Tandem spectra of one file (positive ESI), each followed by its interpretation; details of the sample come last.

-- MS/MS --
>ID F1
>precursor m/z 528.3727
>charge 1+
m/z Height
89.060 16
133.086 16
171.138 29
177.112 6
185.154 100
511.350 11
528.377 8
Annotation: By mass alone: 89.060 C4H9O2+. Often a marker: 89.060 (polyethylene glycol unit); isomers are possible. No formula scored well. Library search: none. Eluted at 6.0 min.

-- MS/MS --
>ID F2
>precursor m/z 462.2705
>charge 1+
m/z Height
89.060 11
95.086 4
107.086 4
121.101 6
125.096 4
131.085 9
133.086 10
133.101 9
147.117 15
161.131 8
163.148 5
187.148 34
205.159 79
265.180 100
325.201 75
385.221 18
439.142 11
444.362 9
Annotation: By mass alone: 163.148 C12H19+, 147.117 C11H15+, 131.085 C10H11+, 121.101 C9H13+, 89.060 C4H9O2+. No formula scored well. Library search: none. Eluted at 6.0 min.

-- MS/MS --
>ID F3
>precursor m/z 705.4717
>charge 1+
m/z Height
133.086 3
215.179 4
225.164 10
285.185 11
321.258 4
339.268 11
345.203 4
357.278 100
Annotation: No formula scored well. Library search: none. Eluted at 6.1 min.

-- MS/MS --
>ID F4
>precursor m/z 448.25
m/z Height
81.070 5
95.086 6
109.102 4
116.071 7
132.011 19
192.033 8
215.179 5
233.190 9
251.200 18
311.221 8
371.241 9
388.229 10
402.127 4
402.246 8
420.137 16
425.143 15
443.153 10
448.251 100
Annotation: By mass alone: 116.071 C5H10NO2+, 109.102 C8H13+, 95.086 C7H11+, 81.070 C6H9+. No formula scored well. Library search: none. Eluted at 6.2 min.

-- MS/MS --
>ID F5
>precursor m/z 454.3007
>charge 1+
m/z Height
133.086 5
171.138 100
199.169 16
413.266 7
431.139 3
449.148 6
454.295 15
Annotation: No formula scored well. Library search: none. Eluted at 6.2 min.

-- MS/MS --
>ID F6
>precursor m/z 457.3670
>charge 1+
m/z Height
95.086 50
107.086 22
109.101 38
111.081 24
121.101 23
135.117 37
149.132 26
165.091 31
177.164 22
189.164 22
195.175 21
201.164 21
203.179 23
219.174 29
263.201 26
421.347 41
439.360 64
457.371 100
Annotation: By mass alone: 149.132 C11H17+, 135.117 C10H15+, 121.101 C9H13+, 111.081 C7H11O+, 109.101 C8H13+, 107.086 C8H11+, 95.086 C7H11+. No formula scored well. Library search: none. Eluted at 6.5 min.

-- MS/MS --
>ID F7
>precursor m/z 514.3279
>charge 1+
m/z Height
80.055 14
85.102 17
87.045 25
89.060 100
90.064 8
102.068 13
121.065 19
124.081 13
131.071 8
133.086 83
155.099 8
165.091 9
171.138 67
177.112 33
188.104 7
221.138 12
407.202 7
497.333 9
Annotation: By mass alone: 131.071 C6H11O3+, 121.065 C8H9O+, 89.060 C4H9O2+, 87.045 C4H7O2+, 85.102 C6H13+. Often a marker: 89.060 (polyethylene glycol unit); isomers are possible. No formula scored well. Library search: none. Eluted at 6.6 min.

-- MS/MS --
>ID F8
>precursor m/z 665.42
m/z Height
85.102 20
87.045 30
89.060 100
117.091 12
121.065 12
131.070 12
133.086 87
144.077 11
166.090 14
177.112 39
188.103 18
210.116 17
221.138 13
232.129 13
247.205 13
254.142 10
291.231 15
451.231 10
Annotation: By mass alone: 144.077 C5H10N3O2+, 131.070 C6H11O3+, 121.065 C8H9O+, 117.091 C6H13O2+, 89.060 C4H9O2+, 87.045 C4H7O2+, 85.102 C6H13+. Often a marker: 89.060 (polyethylene glycol unit); isomers are possible. No formula scored well. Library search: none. Eluted at 6.7 min.

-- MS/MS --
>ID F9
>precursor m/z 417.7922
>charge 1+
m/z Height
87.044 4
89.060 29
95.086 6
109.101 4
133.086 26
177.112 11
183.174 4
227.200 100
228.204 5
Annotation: By mass alone: 95.086 C7H11+, 89.060 C4H9O2+. Often a marker: 89.060 (polyethylene glycol unit); isomers are possible. No formula scored well. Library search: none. Eluted at 7.0 min.

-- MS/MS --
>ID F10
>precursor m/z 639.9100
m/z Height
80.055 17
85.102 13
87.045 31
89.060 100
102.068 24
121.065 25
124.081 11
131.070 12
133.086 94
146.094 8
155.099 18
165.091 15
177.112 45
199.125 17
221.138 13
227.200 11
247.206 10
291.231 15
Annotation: By mass alone: 131.070 C6H11O3+, 121.065 C8H9O+, 89.060 C4H9O2+, 87.045 C4H7O2+, 85.102 C6H13+. Often a marker: 89.060 (polyethylene glycol unit); isomers are possible. No formula scored well. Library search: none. Eluted at 7.0 min.

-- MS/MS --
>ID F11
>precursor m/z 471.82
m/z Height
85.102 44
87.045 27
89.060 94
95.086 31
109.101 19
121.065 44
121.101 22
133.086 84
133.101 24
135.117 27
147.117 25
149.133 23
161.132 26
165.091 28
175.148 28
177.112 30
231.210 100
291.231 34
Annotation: By mass alone: 161.132 C12H17+, 149.133 C11H17+, 147.117 C11H15+, 135.117 C10H15+, 121.101 C9H13+, 121.065 C8H9O+, 109.101 C8H13+, 95.086 C7H11+, 89.060 C4H9O2+, 87.045 C4H7O2+, 85.102 C6H13+. Often a marker: 89.060 (polyethylene glycol unit); isomers are possible. No formula scored well. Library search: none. Eluted at 7.1 min.

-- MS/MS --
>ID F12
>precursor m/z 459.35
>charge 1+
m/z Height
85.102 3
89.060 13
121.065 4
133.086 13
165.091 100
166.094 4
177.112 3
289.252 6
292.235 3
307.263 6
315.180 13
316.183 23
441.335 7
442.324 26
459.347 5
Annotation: Likely formula C25H44O6 ([M+NH4]+, ion C25H48NO6+). The selected precursor is its M+1 isotope peak. (p = 0.82). Eluted at 7.2 min.

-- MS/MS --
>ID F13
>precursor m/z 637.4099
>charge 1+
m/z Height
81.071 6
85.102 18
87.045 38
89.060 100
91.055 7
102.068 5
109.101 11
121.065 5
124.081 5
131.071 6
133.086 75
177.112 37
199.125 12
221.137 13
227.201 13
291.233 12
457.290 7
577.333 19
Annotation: By mass alone: 131.071 C6H11O3+, 121.065 C8H9O+, 109.101 C8H13+, 91.055 C7H7+, 89.060 C4H9O2+, 87.045 C4H7O2+, 85.102 C6H13+, 81.071 C6H9+. Often a marker: 89.060 (polyethylene glycol unit); isomers are possible. No formula scored well. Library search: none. Eluted at 7.3 min.

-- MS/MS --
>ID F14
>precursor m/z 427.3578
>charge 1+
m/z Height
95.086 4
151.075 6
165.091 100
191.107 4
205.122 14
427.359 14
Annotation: No formula scored well. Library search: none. Eluted at 7.3 min.

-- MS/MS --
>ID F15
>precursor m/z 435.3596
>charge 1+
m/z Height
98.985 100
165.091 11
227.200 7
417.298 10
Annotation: No formula scored well. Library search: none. Eluted at 7.3 min.

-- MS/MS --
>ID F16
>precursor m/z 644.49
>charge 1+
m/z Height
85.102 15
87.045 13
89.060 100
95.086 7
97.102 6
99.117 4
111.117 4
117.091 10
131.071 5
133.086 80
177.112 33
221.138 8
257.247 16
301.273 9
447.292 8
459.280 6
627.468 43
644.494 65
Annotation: By mass alone: 117.091 C6H13O2+, 97.102 C7H13+, 95.086 C7H11+, 89.060 C4H9O2+, 87.045 C4H7O2+, 85.102 C6H13+. Often a marker: 89.060 (polyethylene glycol unit); isomers are possible. No formula scored well. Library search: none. Eluted at 7.3 min.

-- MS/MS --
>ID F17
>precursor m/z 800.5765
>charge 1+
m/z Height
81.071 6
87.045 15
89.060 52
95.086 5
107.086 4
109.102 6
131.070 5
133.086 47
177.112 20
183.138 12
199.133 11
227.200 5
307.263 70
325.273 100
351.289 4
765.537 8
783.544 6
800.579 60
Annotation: By mass alone: 131.070 C6H11O3+, 109.102 C8H13+, 95.086 C7H11+, 89.060 C4H9O2+, 87.045 C4H7O2+, 81.071 C6H9+. Often a marker: 89.060 (polyethylene glycol unit); isomers are possible. No formula scored well. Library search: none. Eluted at 7.4 min.

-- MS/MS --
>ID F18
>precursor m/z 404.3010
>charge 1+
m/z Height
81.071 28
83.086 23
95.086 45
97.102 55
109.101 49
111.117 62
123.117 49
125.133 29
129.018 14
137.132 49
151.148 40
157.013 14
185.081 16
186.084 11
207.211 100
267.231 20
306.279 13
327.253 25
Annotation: By mass alone: 157.013 C6H5O5+, 151.148 C11H19+, 137.132 C10H17+, 125.133 C9H17+, 123.117 C9H15+, 111.117 C8H15+, 109.101 C8H13+, 97.102 C7H13+, 95.086 C7H11+, 83.086 C6H11+, 81.071 C6H9+. No formula scored well. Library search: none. Eluted at 7.4 min.

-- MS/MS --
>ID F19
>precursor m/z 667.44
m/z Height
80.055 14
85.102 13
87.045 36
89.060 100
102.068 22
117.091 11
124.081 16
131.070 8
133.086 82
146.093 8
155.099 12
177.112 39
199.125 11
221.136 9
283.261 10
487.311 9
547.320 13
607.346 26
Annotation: By mass alone: 89.060 C4H9O2+, 87.045 C4H7O2+, 85.102 C6H13+. Often a marker: 89.060 (polyethylene glycol unit); isomers are possible. No formula scored well. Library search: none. Eluted at 7.7 min.

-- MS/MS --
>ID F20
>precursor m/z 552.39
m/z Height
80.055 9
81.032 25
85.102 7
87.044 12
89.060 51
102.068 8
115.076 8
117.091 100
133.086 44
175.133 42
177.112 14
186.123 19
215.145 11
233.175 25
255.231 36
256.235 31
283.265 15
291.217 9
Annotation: By mass alone: 117.091 C6H13O2+, 115.076 C6H11O2+, 89.060 C4H9O2+, 87.044 C4H7O2+, 85.102 C6H13+. Often a marker: 89.060 (polyethylene glycol unit); isomers are possible. No formula scored well. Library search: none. Eluted at 7.7 min.

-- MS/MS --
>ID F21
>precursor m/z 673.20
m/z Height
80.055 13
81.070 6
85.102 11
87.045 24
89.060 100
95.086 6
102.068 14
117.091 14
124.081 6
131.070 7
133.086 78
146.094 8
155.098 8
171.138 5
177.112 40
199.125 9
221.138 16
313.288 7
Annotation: By mass alone: 131.070 C6H11O3+, 117.091 C6H13O2+, 95.086 C7H11+, 89.060 C4H9O2+, 87.045 C4H7O2+, 85.102 C6H13+, 81.070 C6H9+. Often a marker: 89.060 (polyethylene glycol unit); isomers are possible. No formula scored well. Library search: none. Eluted at 7.8 min.

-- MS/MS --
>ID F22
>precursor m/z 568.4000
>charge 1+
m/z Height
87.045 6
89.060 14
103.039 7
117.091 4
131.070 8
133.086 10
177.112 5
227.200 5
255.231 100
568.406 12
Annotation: By mass alone: 131.070 C6H11O3+, 103.039 C4H7O3+, 89.060 C4H9O2+, 87.045 C4H7O2+. No formula scored well. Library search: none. Eluted at 7.8 min.

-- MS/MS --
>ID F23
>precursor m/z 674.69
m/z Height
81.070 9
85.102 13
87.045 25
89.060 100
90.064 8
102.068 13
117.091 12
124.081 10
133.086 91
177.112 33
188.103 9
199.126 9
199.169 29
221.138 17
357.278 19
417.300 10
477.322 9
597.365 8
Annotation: By mass alone: 117.091 C6H13O2+, 89.060 C4H9O2+, 87.045 C4H7O2+, 85.102 C6H13+, 81.070 C6H9+. Often a marker: 89.060 (polyethylene glycol unit); isomers are possible. No formula scored well. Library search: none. Eluted at 7.8 min.

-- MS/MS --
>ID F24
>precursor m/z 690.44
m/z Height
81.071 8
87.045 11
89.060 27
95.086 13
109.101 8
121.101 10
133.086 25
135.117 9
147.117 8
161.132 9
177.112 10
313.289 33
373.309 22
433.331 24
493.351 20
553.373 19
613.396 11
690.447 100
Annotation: By mass alone: 161.132 C12H17+, 147.117 C11H15+, 135.117 C10H15+, 121.101 C9H13+, 109.101 C8H13+, 95.086 C7H11+, 89.060 C4H9O2+, 87.045 C4H7O2+, 81.071 C6H9+. Often a marker: 89.060 (polyethylene glycol unit); isomers are possible. No formula scored well. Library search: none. Eluted at 7.8 min.

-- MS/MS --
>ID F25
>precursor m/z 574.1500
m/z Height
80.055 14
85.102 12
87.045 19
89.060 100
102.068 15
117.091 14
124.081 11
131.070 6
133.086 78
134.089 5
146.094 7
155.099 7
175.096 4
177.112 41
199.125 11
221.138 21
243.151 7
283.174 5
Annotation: By mass alone: 131.070 C6H11O3+, 117.091 C6H13O2+, 89.060 C4H9O2+, 87.045 C4H7O2+, 85.102 C6H13+. Often a marker: 89.060 (polyethylene glycol unit); isomers are possible. No formula scored well. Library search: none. Eluted at 7.9 min.

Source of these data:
Organism: Homo sapiens
MS platform: Q Exactive
Study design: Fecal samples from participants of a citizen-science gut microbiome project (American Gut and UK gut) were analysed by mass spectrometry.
Run details: material: feces; method: Q Exactive
Study: AMG SeedGrant
Accession: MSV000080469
